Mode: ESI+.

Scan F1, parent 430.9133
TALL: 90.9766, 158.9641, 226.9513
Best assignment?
Probably not a sample metabolite as such: salt cluster ion, C6H6O12Na7+. Estimated probability 0.84. Elutes at 8.2 min.

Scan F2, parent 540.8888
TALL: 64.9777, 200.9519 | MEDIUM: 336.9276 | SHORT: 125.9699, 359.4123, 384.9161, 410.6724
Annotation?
Likely inorganic or metal-containing ion. Estimated probability 0.80. Elutes at 7.7 min.

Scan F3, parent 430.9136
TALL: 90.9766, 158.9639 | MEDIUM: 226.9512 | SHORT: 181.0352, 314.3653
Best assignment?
Probably not a sample metabolite as such: salt cluster ion, C6H6O12Na7+. Estimated probability 0.84. Elutes at 7.5 min.

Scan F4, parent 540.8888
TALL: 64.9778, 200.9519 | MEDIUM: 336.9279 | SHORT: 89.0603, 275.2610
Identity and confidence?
Likely inorganic or metal-containing ion. Estimated probability 0.80. Elutes at 7.4 min.

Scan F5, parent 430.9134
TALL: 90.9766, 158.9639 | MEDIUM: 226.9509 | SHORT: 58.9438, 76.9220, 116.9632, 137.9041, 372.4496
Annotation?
Probably not a sample metabolite as such: salt cluster ion, C6H6O12Na7+. Estimated probability 0.84. Elutes at 7.1 min.

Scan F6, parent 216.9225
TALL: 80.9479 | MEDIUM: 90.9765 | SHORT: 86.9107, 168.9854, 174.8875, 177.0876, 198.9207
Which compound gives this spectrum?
Likely inorganic or metal-containing ion. Estimated probability 0.65. Elutes at 8.2 min.

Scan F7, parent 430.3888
TALL: 311.2942 [C20H39O2+] | MEDIUM: 90.9766, 158.9638, 226.9515, 430.3886 [precursor]
Annotation?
Tentatively bis(2-hydroxyethyl)-methyl-(2-octadecanoyloxyethyl)azanium, CCCCCCCCCCCCCCCCCC(=O)OCC[N+](C)(CCO)CCO or a related isomer (C25H52NO4, [M]+). A better scan would help confirm this. Estimated probability 0.56. Elutes at 7.6 min.
Chance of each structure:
- bis(2-hydroxyethyl)-methyl-(2-octadecanoyloxyethyl)azanium, CCCCCCCCCCCCCCCCCC(=O)OCC[N+](C)(CCO)CCO as [M]+, p=0.56
- 2-(2-prop-2-enoxyethoxy)ethyl octadecanoate, C=CCOCCOCCOC(=O)CCCCCCCCCCCCCCCCC as [M+NH4]+, p=0.03
- 2-[2-[2-(methylamino)ethoxy]ethoxy]ethyl octadecanoate, CCCCCCCCCCCCCCCCCC(=O)OCCOCCOCCNC as [M+H]+, p=0.03
- other, p=0.38

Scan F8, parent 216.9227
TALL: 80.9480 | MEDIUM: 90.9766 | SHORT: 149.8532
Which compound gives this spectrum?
Likely inorganic or metal-containing ion. Estimated probability 0.65. Elutes at 7.8 min.

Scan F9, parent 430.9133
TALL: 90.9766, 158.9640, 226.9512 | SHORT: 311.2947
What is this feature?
Probably not a sample metabolite as such: salt cluster ion, C6H6O12Na7+. Estimated probability 0.84. Elutes at 7.9 min.

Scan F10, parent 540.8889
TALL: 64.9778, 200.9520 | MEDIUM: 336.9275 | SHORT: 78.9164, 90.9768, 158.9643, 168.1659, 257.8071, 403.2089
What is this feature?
Likely inorganic or metal-containing ion. Estimated probability 0.80. Elutes at 8.1 min.

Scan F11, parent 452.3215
TALL: 89.0597 [C4H9O2+], 145.1221 [C8H17O2+ from *CCOCCOCCCC], 155.0700 [C8H11O3+], 163.1326 [C8H19O3+ from *OCCOCCOCCCC] | MEDIUM: 57.0703 [C4H9+ from *CCCC], 101.0963 [C6H13O+ from *CCOCCCC], 107.0702 [C4H11O3+], 111.0438 [C6H7O2+], 157.0859 [C8H13O3+], 173.0810 [C8H13O4+], 217.1073 [C10H17O5+], 255.1593, 317.1959 | SHORT: 50.0122, 171.1771, 234.9263, 273.1683
Identity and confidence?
[M+NH4]+ of C22H42O8, probably Bis[2-(2-butoxyethoxy)ethyl] hexandioate, CCCCOCCOCCOC(=O)CCCCC(=O)OCCOCCOCCCC. Estimated probability 0.71. Elutes at 6.4 min.
Chance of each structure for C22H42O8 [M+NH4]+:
- Bis[2-(2-butoxyethoxy)ethyl] hexandioate, CCCCOCCOCCOC(=O)CCCCC(=O)OCCOCCOCCCC, p=0.71
- bis[2-(2-butoxyethoxy)ethyl] 2-propylpropanedioate, CCCCOCCOCCOC(=O)C(CCC)C(=O)OCCOCCOCCCC, p=0.03
- other, p=0.26

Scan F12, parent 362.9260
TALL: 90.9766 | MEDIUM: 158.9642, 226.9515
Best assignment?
Probably not a sample metabolite as such: salt cluster ion, C5H5O10Na6+. Estimated probability 0.94. Elutes at 7.8 min.

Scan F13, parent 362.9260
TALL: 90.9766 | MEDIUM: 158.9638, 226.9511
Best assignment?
Probably not a sample metabolite as such: salt cluster ion, C5H5O10Na6+. Estimated probability 0.94. Elutes at 7.4 min.

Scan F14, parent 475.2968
TALL: 251.0463 [C12H12O4P+], 307.1085 [C16H20O4P+], 363.1715 [C20H28O4P+] | MEDIUM: 57.0704 [C4H9+] | SHORT: 70.0095, 84.9090, 152.1496, 167.0095, 334.3045, 387.3415, 419.2361 [C24H36O4P+]
Best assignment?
Tentatively bis(2,4-ditert-butylphenyl) hydrogen phosphate, CC(C)(C)c1ccc(OP(=O)(O)Oc2ccc(C(C)(C)C)cc2C(C)(C)C)c(C(C)(C)C)c1 (C28H43O4P, [M+H]+). Likely class: Organic phosphoric acids and derivatives. Estimated probability 0.58. Elutes at 7.5 min.
Chance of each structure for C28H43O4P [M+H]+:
- bis(2,4-ditert-butylphenyl) hydrogen phosphate, CC(C)(C)c1ccc(OP(=O)(O)Oc2ccc(C(C)(C)C)cc2C(C)(C)C)c(C(C)(C)C)c1, p=0.58
- other, p=0.42

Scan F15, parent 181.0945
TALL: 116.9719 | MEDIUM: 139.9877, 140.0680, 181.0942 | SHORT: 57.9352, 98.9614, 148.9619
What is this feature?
Best ion formula, uncertain: C7H14N2NaO2+. Some main peaks are unassigned, so the spectrum may be mixed. Elutes at 7.8 min.

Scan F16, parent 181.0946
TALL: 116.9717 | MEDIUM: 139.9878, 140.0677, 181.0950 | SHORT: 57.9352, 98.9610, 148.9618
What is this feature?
Best ion formula, uncertain: C7H14N2NaO2+. Some main peaks are unassigned, so the spectrum may be mixed. Elutes at 7.4 min.

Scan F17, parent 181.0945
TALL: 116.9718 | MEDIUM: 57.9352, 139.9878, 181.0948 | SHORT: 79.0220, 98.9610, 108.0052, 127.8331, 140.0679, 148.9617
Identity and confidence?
Best ion formula, uncertain: C7H14N2NaO2+. Some main peaks are unassigned, so the spectrum may be mixed. Elutes at 8.2 min.

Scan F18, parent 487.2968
TALL: 375.1721 [C21H28O4P+] | MEDIUM: 57.0703 [C4H9+], 263.0467 [C13H12O4P+], 319.1097 [C17H20O4P+], 431.2352 [C25H36O4P+]
Best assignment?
Tentatively CC(C)(C)c1cc2c(c(C(C)(C)C)c1)OP(=O)(O)Oc1c(cc(C(C)(C)C)cc1C(C)(C)C)C2 (C29H43O4P, [M+H]+). Likely class: Organic phosphoric acids and derivatives. Estimated probability 0.53. Elutes at 7.3 min.
Chance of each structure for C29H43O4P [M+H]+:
- CC(C)(C)c1cc2c(c(C(C)(C)C)c1)OP(=O)(O)Oc1c(cc(C(C)(C)C)cc1C(C)(C)C)C2, p=0.53
- CC(C)(C)c1ccc2c(C(C)(C)C)c1Cc1c(C(C)(C)C)ccc(c1C(C)(C)C)OP(=O)(O)O2, p=0.04
- COP1(=O)Oc2c(cc(C(C)(C)C)cc2C(C)(C)C)-c2cc(C(C)(C)C)cc(C(C)(C)C)c2O1, p=0.04
- CC(C)(C)c1cc2c(c(C(C)(C)C)c1)Cc1c(cc(C(C)(C)C)cc1C(C)(C)C)OP(=O)(O)O2, p=0.04
- other, p=0.35

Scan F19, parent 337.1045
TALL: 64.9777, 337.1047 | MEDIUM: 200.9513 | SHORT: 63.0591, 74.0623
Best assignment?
Best ion formula, uncertain: C18H18NaO5+. A better scan would help confirm this. Some main peaks are unassigned, so the spectrum may be mixed. Elutes at 7.2 min.

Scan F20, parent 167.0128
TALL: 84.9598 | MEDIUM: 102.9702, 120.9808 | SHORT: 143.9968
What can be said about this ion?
Likely inorganic or metal-containing ion. Estimated probability 0.80. Elutes at 6.3 min.

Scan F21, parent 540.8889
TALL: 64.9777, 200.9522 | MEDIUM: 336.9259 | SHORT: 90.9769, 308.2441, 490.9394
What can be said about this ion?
Likely inorganic or metal-containing ion. Estimated probability 0.80. Elutes at 8.5 min.

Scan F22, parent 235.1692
TALL: 235.1691 [precursor] | MEDIUM: 57.0703 [C4H9+ from *C(C)(C)C], 179.1064 [C11H15O2+ from *c1cc(C=O)cc(C(C)(C)C)c1O] | SHORT: 123.0436 [C7H7O2+], 178.8740
What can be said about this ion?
[M+H]+ of C15H22O2, probably 3,5-Ditert-butyl-4-hydroxybenzaldehyde, CC(C)(C)c1cc(C=O)cc(C(C)(C)C)c1O. Estimated probability 0.88. Elutes at 6.3 min.
Chance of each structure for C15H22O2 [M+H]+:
- 3,5-Ditert-butyl-4-hydroxybenzaldehyde, CC(C)(C)c1cc(C=O)cc(C(C)(C)C)c1O, p=0.88
- 3,5-Di-tert-butylsalicylaldehyde, CC(C)(C)c1cc(C=O)c(O)c(C(C)(C)C)c1, p=0.06
- other, p=0.06

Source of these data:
Source given for the study: environmental samples
Acquired on: Q Exactive
Method: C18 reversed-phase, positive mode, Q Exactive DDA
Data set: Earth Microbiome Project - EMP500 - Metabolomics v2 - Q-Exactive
